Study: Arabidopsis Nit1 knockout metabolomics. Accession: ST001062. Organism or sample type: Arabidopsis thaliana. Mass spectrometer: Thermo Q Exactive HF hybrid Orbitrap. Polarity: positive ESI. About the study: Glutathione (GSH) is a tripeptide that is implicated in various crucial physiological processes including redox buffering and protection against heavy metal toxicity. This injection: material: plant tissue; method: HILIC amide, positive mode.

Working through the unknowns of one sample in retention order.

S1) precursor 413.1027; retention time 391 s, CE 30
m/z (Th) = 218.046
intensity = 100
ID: [2M+Na]+ of C6H13NO4S; a weak lead is MES, O=S(=O)(O)CCN1CCOCC1 or something close to it. This ion alone may not settle the call.

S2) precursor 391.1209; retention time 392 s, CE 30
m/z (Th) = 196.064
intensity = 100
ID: Likely MES, O=S(=O)(O)CCN1CCOCC1 (C6H13NO4S, [2M+H]+). This ion alone may not settle the call.
Peak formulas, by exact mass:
  196.064: C6H14NO4S+

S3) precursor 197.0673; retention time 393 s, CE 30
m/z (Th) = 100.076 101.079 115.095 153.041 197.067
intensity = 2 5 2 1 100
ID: The ion is C6H14NO4S+. What was isolated is the M+1 isotope of that ion.

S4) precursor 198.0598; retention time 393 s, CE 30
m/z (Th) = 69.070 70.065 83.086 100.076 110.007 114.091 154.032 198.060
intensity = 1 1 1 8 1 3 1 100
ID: Likely 2-morpholin-4-ylethanesulfonyl fluoride, O=S(=O)(F)CCN1CCOCC1 (C6H12FNO3S, [M+H]+). The spectrum may be mixed.
Structure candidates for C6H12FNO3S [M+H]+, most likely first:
  2-morpholin-4-ylethanesulfonyl fluoride, O=S(=O)(F)CCN1CCOCC1 (0.75)
  other (0.25)
Peak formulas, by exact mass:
  198.060: precursor
  114.091: C6H12NO+ (piece *CCN1CCOCC1)
  100.076: C5H10NO+ methylene-morpholinium
  83.086: C6H11+
  70.065: C4H8N+
  69.070: C5H9+

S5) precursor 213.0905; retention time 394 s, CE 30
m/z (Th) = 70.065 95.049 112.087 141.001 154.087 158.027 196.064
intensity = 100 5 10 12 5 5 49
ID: The ion is C6H17N2O4S+. A better scan would help confirm this.
Structure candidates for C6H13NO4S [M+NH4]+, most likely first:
  MES, O=S(=O)(O)CCN1CCOCC1 (0.29)
  other (0.71)
Peak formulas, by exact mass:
  196.064: C6H14NO4S+
  95.049: C6H7O+
  70.065: C4H8N+

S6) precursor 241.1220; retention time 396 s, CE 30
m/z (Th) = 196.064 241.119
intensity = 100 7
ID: The ion is C8H21N2O4S+. A better scan would help confirm this.
Peak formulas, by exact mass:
  241.119: precursor
  196.064: C6H14NO4S+

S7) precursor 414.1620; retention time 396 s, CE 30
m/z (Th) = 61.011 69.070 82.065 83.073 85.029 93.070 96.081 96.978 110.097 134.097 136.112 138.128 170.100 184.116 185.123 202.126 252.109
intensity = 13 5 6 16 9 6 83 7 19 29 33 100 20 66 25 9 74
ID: C16H32NO7S2+; most likely C16H31NO7S2 as [M+H]+. No structure assigned. Class: Organooxygen compounds.
Structure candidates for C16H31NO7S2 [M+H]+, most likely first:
  CS(=O)CCCCCCCCC(=NO)SC1OC(CO)C(O)C(O)C1O (0.15)
  other (0.85)
Peak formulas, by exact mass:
  252.109: C10H22NO2S2+
  202.126: C10H20NOS+
  184.116: C10H18NS+
  170.100: C9H16NS+
  138.128: C9H16N+
  136.112: C9H14N+
  134.097: C9H12N+
  110.097: C7H12N+
  96.978: CH5OS2+
  96.081: C6H10N+
  93.070: C7H9+
  85.029: C4H5O2+
  82.065: C5H8N+
  69.070: C5H9+
  61.011: C2H5S+

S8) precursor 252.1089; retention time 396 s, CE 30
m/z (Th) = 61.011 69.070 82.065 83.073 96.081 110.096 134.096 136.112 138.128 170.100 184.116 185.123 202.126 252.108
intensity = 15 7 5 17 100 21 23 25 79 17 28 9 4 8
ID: Best ion formula, uncertain: C10H22NO2S2+. This ion alone may not settle the call.
Peak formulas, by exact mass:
  252.108: precursor
  202.126: C10H20NOS+
  184.116: C10H18NS+
  170.100: C9H16NS+
  138.128: C9H16N+
  136.112: C9H14N+
  134.096: C9H12N+
  110.096: C7H12N+
  96.081: C6H10N+
  82.065: C5H8N+
  69.070: C5H9+
  61.011: C2H5S+

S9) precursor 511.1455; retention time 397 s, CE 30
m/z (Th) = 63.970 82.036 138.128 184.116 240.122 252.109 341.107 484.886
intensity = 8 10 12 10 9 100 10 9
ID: Likely (Methylsulfinyl)octyl glucosinolate, C[S+]([O-])CCCCCCCCC(=NOS(=O)(=O)O)SC1OC(CO)C(O)C(O)C1O (C16H31NO10S3, [M+NH4]+). Class: Organooxygen compounds. This ion alone may not settle the call.
Peak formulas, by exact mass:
  252.109: C10H22NO2S2+
  184.116: C10H18NS+
  138.128: C9H16N+

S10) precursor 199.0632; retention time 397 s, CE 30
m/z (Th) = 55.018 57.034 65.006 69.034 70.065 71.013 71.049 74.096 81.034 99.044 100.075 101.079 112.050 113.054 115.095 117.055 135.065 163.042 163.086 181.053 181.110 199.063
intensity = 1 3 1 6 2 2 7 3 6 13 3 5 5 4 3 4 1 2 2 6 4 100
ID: Neutral losses: H2O to 181.053. Small ions: 112.050 C4H6N3O+, 81.034 C5H5O+, 71.049 C4H7O+, 70.065 C4H8N+, 69.034 C4H5O+, 57.034 C3H5O+, 55.018 C3H3O+. Possible markers: 70.065 (proline immonium). No confident formula. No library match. The spectrum may be mixed.

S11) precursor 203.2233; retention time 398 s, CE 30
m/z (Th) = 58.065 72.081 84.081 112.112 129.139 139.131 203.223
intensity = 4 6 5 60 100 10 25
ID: C10H27N4+; most likely C10H26N4 as [M+H]+. No structure assigned. Class: Organonitrogen compounds.
Structure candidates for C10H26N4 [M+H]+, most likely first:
  Spermine, NCCCNCCCCNCCCN (0.30)
  other (0.70)
Peak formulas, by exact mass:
  203.223: precursor
  129.139: C7H17N2+
  84.081: C5H10N+
  72.081: C4H10N+
  58.065: C3H8N+

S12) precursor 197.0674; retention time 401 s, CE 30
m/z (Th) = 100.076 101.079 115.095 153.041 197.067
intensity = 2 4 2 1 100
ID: The ion is C6H14NO4S+. What was isolated is the M+1 isotope of that ion.

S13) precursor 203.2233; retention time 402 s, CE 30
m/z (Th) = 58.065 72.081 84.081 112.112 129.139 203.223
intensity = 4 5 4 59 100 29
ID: C10H27N4+; most likely C10H26N4 as [M+H]+. No structure assigned. Class: Organonitrogen compounds.
Structure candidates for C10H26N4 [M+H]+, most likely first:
  Spermine, NCCCNCCCCNCCCN (0.30)
  other (0.70)
Peak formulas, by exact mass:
  203.223: precursor
  129.139: C7H17N2+
  84.081: C5H10N+
  72.081: C4H10N+
  58.065: C3H8N+

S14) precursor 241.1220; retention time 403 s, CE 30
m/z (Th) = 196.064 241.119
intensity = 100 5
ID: The ion is C8H21N2O4S+. A better scan would help confirm this.
Peak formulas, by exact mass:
  196.064: C6H14NO4S+

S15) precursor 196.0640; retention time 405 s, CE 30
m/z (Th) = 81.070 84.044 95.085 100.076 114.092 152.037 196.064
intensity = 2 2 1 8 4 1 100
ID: Likely MES, O=S(=O)(O)CCN1CCOCC1 or a close isomer (C6H13NO4S, [M+H]+). The spectrum may be mixed.
Structure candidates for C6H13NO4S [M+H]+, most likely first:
  MES, O=S(=O)(O)CCN1CCOCC1 (0.45)
  other (0.55)
Peak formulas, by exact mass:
  196.064: precursor
  152.037: C4H10NO3S+
  114.092: C6H12NO+
  100.076: C5H10NO+
  84.044: C4H6NO+
  81.070: C6H9+
